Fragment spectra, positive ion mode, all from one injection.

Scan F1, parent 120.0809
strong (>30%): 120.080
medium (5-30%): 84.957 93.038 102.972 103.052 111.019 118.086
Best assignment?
The ion is C8H10N+. A better scan would help confirm this. tR 0.8 min.

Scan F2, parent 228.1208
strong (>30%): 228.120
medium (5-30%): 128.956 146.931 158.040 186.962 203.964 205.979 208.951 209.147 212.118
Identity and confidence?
Ion formula probably C9H19NNaO4+. This ion alone may not settle the call. Some main peaks are unassigned, so the spectrum may be mixed. tR 0.8 min.

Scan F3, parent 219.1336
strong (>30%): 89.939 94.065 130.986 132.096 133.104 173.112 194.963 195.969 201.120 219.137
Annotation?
Unknown. tR 0.8 min.

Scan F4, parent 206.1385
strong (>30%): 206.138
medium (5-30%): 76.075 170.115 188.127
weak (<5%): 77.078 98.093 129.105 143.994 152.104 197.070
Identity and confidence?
Ion C9H20NO4+, likely [M+H]+ of C9H19NO4; structure open. tR 0.9 min.

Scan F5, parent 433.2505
strong (>30%): 228.120 [C9H19NNaO4+]
medium (5-30%): 156.967 220.107 228.158 229.124 230.123 337.941 372.002 396.336 422.919
Which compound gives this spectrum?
Tentatively Dexpanthenol, CC(C)(CO)C(O)C(=O)NCCCO (C9H19NO4, [2M+Na]+). This ion alone may not settle the call. tR 0.9 min.

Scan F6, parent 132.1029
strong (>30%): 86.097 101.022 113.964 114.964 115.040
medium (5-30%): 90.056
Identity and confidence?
The ion is C6H14NO2+. A better scan would help confirm this. Some main peaks are unassigned, so the spectrum may be mixed. tR 0.9 min.

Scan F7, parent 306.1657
strong (>30%): 86.097 [C5H12N+] 112.070 132.102 [C6H14NO2+ (C6H10N2O4 lost)] 147.074 176.104 201.125 219.135 [C9H19N2O4+ (C3H5NO2 lost)] 220.128 [C8H18N3O4+ (C4H6O2 lost)] 279.072 288.154 [C12H22N3O5+ (H2O lost)]
What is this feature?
Ion C12H24N3O6+, likely [M+H]+ of C12H23N3O6; structure open. Likely class: Polypeptides. A better scan would help confirm this. tR 0.9 min.
Possible structures for C12H23N3O6 [M+H]+ (probability): 0.30 Ser-Ser-Leu, CC(C)CC(NC(=O)C(CO)NC(=O)C(N)CO)C(=O)O; 0.10 Ser-Ser-Ile, CCC(C)C(NC(=O)C(CO)NC(=O)C(N)CO)C(=O)O; 0.60 other

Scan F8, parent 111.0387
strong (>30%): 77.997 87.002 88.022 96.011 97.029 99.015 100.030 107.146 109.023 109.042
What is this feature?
No annotation. tR 1.0 min.

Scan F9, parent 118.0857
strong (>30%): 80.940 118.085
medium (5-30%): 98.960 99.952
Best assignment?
Ion formula probably C5H12NO2+. tR 1.0 min.

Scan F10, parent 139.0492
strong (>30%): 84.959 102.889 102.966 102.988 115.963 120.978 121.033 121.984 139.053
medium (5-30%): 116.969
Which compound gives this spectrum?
The ion is C6H7N2O2+. A better scan would help confirm this. Some main peaks are unassigned, so the spectrum may be mixed. tR 1.0 min.

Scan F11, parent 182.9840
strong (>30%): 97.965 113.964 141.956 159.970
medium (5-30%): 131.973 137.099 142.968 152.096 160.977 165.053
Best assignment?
Likely inorganic or metal-containing ion. A better scan would help confirm this. tR 1.0 min.

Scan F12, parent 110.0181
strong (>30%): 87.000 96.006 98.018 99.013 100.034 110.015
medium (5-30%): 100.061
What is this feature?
Likely magnesium adduct ion: MgC2H7O2Na+. A better scan would help confirm this. tR 1.1 min.

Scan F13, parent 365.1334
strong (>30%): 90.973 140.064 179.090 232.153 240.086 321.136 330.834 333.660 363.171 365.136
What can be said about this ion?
Ion formula probably C20H22NaO5+. This ion alone may not settle the call. Some main peaks are unassigned, so the spectrum may be mixed. tR 1.2 min.

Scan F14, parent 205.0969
strong (>30%): 146.059 [C9H8NO+ (C2H5NO lost)] 188.071 [C11H10NO2+ (NH3 lost)] 205.097 [precursor]
medium (5-30%): 144.078 159.088 189.074
weak (<5%): 118.062 157.877 160.071 170.058
Annotation?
Likely Tryptophan, NC(Cc1c[nH]c2ccccc12)C(=O)O (C11H12N2O2, [M+H]+). Likely class: Indoles and derivatives. A better scan would help confirm this. tR 1.2 min.
Possible structures for C11H12N2O2 [M+H]+ (probability): 0.87 Tryptophan, NC(Cc1c[nH]c2ccccc12)C(=O)O; 0.13 other

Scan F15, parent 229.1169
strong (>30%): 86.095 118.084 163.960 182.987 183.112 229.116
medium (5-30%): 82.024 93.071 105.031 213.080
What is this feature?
Neutral losses: CH2O2 to 183.112. Small ions: 86.095 C5H12N+. tR 1.3 min.

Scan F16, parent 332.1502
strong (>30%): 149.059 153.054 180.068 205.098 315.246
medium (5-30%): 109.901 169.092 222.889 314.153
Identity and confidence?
Ion formula probably C18H22NO5+. tR 1.3 min.

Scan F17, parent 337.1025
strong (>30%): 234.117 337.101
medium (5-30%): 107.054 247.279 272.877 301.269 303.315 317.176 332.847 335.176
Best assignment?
Ion formula probably C18H18NaO5+. This ion alone may not settle the call. Some main peaks are unassigned, so the spectrum may be mixed. tR 1.4 min.

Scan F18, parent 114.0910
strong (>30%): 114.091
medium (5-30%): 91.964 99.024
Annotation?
The ion is C6H12NO+. A better scan would help confirm this. tR 1.4 min.

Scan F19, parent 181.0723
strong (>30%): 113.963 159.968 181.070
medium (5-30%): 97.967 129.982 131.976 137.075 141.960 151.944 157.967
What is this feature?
Likely inorganic or metal-containing ion. A better scan would help confirm this. tR 1.5 min.

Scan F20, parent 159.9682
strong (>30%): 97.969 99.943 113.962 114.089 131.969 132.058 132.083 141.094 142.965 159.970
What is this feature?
Likely inorganic or metal-containing ion. A better scan would help confirm this. tR 1.5 min.

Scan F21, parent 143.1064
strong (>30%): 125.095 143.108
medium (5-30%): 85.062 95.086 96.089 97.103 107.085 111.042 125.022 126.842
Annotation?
Neutral losses: H2O to 125.095, 2 H2O to 107.085. Small ions: 95.086 C7H11+. tR 1.6 min.

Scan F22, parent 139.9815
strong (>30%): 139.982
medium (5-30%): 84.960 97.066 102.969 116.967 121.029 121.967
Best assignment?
Likely inorganic or metal-containing ion. tR 1.6 min.

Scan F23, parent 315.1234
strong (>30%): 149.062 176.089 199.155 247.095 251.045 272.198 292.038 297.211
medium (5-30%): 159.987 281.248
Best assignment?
Ion formula probably C18H19O5+. This ion alone may not settle the call. Some main peaks are unassigned, so the spectrum may be mixed. tR 1.6 min.

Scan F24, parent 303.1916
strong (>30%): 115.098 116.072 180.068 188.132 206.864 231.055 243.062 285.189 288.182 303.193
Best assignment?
Small ions: 116.072 C5H10NO2+. tR 1.8 min.

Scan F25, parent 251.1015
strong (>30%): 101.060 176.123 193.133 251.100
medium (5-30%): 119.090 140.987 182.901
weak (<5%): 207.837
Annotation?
Ion formula probably C10H16N2NaO4+. This ion alone may not settle the call. tR 1.8 min.

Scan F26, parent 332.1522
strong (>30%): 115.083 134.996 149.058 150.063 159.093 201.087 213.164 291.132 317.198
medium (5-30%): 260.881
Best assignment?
Ion formula probably C18H22NO5+. A better scan would help confirm this. Some main peaks are unassigned, so the spectrum may be mixed. tR 1.8 min.

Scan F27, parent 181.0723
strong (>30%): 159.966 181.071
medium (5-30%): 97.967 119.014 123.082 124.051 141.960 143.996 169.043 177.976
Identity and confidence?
Likely inorganic or metal-containing ion. A better scan would help confirm this. tR 1.8 min.

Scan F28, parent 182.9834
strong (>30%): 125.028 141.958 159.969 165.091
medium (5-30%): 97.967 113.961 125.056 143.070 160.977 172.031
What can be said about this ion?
Likely inorganic or metal-containing ion. A better scan would help confirm this. tR 1.9 min.

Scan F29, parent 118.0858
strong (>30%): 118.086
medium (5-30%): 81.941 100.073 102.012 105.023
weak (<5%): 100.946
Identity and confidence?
Ion formula probably C5H12NO2+. tR 1.9 min.

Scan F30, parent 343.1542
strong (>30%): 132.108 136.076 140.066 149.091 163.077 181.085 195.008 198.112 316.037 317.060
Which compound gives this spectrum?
Ion formula probably C20H23O5+. A better scan would help confirm this. Some main peaks are unassigned, so the spectrum may be mixed. tR 1.9 min.

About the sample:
Organism or sample type: Homo sapiens
Instrument: maXis
Run details: time: week 9; material: skin swab, Arm; treatment: personal products resumed; method: C18 positive ESI, maXis Q-TOF; clinical group: healthy
Project: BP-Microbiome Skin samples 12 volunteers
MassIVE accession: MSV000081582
